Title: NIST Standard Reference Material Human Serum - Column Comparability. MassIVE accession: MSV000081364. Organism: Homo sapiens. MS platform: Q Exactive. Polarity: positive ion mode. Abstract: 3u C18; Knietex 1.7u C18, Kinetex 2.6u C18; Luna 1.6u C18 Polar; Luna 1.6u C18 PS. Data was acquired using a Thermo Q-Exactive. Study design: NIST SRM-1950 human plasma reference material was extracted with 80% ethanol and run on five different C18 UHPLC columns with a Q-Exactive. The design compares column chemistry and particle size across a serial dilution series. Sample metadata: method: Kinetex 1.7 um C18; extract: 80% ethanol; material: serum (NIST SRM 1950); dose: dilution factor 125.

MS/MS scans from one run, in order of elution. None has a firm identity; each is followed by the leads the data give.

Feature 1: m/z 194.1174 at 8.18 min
58.0655: 18% C3H8N+,
89.0596: 2%,
107.0489: 3% C7H7O+,
109.9589: 2%,
111.9683: 3%,
112.9666: 1%,
125.9638: 1%,
129.9789: 2%,
135.0439: 58% C8H7O2+,
136.0472: 2%,
148.9769: 1%,
155.9748: 1%,
194.1174: 100% C11H16NO2+ precursor
Result: C11H16NO2+; most likely C11H16NO2 as [M]+. No structure assigned.
Structure candidates for C11H16NO2 [M]+, most likely first: 0.56 (4-carboxyphenyl)methyl-trimethylazanium, C[N+](C)(C)Cc1ccc(C(=O)O)cc1 | 0.06 (3-carboxyphenyl)methyl-trimethylazanium, C[N+](C)(C)Cc1cccc(C(=O)O)c1 | 0.38 something else

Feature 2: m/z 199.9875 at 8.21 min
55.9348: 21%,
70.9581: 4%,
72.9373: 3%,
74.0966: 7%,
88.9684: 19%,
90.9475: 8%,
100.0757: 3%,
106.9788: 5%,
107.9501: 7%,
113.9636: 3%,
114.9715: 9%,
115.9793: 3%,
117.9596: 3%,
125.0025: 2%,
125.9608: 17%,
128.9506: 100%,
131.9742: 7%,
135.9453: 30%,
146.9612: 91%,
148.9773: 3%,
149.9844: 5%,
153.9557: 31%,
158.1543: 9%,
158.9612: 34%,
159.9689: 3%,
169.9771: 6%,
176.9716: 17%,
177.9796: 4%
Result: Reads as inorganic or metal-containing ion.

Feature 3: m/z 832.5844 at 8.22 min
57.0703: 3%,
67.0546: 4%,
71.0731: 4%,
71.0858: 5% C5H11+,
79.0543: 3%,
81.0700: 5% C6H9+,
83.0856: 2%,
85.1009: 3%,
86.0964: 59% C5H12N+,
91.0542: 3%,
93.0700: 3%,
95.0855: 9% C7H11+,
109.1012: 3%,
146.9816: 100% C2H5NaO4P+,
184.0731: 44%,
622.0460: 2%,
649.5135: 37%,
650.5228: 9% C37H74NNaO4P+,
773.5057: 14%,
832.5767: 5% C46H84NNaO8P+ precursor
Result: C46H84NNaO8P+; most likely C46H84NO8P as [M+Na]+. No structure assigned. Class: Glycerophospholipids.

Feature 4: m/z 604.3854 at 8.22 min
87.0442: 39% C4H7O2+,
121.0648: 8% C8H9O+,
163.0751: 9% C10H11O2+,
177.1271: 100% C12H17O+ (piece *Cc1cc(C)c(O)c(C(C)(C)C)c1),
184.0727: 8%,
207.1013: 55% C12H15O3+,
219.1391: 4%,
263.1641: 65% C16H23O3+ (piece *CCOC(=O)CCc1cc(C)c(O)c(C(C)(C)C)c1),
371.3679: 4% C27H47+,
387.9191: 5%,
393.9261: 4%
Result: [M+NH4]+ of C34H50O8, probably Cc1cc(CCC(=O)OCCOCCOCCOC(=O)CCc2cc(C)c(O)c(C(C)(C)C)c2)cc(C(C)(C)C)c1O. Class: Benzene and substituted derivatives.
Structure candidates for C34H50O8 [M+NH4]+, most likely first: 0.84 Cc1cc(CCC(=O)OCCOCCOCCOC(=O)CCc2cc(C)c(O)c(C(C)(C)C)c2)cc(C(C)(C)C)c1O | 0.16 something else

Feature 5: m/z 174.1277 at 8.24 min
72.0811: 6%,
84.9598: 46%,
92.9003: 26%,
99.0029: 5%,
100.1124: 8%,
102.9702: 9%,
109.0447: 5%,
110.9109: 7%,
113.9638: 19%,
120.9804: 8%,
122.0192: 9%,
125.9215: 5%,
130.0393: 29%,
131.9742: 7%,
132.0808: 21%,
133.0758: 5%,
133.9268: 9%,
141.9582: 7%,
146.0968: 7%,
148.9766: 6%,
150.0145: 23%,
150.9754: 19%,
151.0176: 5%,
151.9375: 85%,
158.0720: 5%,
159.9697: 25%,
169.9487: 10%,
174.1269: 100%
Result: Tentative composition C12H16N+. Possibly formed in the source. Much of the strong signal is not assigned to this ion.

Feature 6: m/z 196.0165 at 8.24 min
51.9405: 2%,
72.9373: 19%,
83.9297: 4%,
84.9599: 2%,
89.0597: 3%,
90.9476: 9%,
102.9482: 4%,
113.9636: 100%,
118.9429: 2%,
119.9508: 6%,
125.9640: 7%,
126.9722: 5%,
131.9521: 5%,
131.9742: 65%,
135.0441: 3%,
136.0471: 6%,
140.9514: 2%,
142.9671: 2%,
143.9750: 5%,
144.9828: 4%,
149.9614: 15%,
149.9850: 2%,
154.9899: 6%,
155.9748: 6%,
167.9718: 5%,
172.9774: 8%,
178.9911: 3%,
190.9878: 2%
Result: Reads as inorganic or metal-containing ion.

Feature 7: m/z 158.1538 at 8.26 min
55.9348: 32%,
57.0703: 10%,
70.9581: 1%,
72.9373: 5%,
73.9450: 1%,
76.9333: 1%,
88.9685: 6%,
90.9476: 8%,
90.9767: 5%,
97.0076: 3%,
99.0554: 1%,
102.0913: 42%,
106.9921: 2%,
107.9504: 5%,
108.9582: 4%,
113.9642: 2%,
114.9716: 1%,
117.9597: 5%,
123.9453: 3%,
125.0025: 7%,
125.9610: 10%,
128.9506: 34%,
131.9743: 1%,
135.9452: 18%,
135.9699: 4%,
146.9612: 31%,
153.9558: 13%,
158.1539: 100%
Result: C9H20NO+; most likely C9H19NO as [M+H]+. No structure assigned.

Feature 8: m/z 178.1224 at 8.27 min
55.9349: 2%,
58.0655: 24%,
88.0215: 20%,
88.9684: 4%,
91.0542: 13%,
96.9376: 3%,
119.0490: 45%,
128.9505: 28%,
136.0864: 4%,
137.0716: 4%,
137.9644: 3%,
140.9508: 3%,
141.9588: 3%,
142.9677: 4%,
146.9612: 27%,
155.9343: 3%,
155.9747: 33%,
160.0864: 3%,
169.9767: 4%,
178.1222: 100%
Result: The ion is C11H16NO+.

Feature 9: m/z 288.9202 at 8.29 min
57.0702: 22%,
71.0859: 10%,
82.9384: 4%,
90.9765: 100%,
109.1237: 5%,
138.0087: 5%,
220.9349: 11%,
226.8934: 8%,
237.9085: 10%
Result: Reads as inorganic or metal-containing ion. A better scan would help confirm this.

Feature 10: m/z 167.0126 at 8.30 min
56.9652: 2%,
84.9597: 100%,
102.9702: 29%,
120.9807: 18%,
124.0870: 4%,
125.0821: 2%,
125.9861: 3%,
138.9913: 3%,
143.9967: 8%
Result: Reads as inorganic or metal-containing ion.

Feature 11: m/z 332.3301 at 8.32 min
58.0656: 17% C3H8N+,
89.0596: 5%,
91.0541: 57% C7H7+,
105.9281: 4%,
149.0595: 5%,
240.2685: 25% C16H34N+,
260.2077: 4%,
261.8287: 5%,
286.8787: 5%,
302.6771: 4%,
308.8994: 8%,
332.3305: 100% C23H42N+ precursor
Result: Likely Benzyl-dimethyl-tetradecylammonium, CCCCCCCCCCCCCC[N+](C)(C)Cc1ccccc1 or a close isomer (C23H42N, [M]+). Class: Benzene and substituted derivatives. A better scan would help confirm this.
Structure candidates for C23H42N [M]+, most likely first: 0.81 Benzyl-dimethyl-tetradecylammonium, CCCCCCCCCCCCCC[N+](C)(C)Cc1ccccc1 | 0.19 something else

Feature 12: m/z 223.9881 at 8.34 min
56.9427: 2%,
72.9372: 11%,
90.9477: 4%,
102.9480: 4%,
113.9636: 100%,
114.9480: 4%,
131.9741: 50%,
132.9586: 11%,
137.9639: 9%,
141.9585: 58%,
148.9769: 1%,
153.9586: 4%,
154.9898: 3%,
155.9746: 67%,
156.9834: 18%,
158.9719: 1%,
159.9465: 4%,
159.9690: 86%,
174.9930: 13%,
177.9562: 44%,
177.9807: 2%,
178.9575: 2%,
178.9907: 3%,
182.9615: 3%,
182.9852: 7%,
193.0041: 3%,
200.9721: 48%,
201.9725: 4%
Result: Reads as inorganic or metal-containing ion.

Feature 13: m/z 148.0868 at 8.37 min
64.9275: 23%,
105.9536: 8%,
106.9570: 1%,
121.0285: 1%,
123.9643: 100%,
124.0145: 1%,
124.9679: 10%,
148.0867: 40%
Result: Tentative composition C8H10N3+. A better scan would help confirm this. Much of the strong signal is not assigned to this ion.

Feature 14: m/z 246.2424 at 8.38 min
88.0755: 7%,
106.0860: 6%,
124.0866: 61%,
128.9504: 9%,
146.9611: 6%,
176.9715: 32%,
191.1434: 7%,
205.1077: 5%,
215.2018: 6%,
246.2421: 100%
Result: Tentative composition C14H32NO2+.

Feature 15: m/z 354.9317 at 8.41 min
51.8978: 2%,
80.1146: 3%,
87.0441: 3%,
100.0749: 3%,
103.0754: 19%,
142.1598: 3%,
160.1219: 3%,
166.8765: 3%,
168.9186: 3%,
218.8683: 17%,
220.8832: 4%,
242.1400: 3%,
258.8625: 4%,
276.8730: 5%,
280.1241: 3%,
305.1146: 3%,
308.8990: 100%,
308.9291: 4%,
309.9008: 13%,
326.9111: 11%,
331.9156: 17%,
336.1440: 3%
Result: Reads as inorganic or metal-containing ion.

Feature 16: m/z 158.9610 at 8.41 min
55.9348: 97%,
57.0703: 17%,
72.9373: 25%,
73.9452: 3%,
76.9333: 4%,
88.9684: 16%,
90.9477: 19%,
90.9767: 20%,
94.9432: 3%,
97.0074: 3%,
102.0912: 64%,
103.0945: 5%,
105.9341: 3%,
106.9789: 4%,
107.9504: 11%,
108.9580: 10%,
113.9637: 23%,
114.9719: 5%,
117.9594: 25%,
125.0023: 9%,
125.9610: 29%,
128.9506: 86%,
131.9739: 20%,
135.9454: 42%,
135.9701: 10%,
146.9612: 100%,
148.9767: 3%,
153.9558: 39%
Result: Reads as inorganic or metal-containing ion.

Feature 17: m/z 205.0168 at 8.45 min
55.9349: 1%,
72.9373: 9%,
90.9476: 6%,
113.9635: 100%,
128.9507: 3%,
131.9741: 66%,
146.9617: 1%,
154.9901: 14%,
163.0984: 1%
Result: Reads as inorganic or metal-containing ion.

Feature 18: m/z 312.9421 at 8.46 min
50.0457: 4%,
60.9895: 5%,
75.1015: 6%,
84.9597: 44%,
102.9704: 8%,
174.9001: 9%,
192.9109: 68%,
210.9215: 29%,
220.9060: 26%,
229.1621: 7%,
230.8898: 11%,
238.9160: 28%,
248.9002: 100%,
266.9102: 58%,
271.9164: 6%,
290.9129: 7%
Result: Reads as inorganic or metal-containing ion.

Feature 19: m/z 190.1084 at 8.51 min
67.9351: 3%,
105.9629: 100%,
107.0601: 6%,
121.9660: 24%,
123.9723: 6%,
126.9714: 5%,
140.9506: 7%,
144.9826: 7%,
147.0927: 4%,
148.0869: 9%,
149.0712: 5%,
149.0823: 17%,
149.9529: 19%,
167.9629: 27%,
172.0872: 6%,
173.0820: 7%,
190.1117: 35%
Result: The ion is C9H12N5+. A better scan would help confirm this. Much of the strong signal is not assigned to this ion.
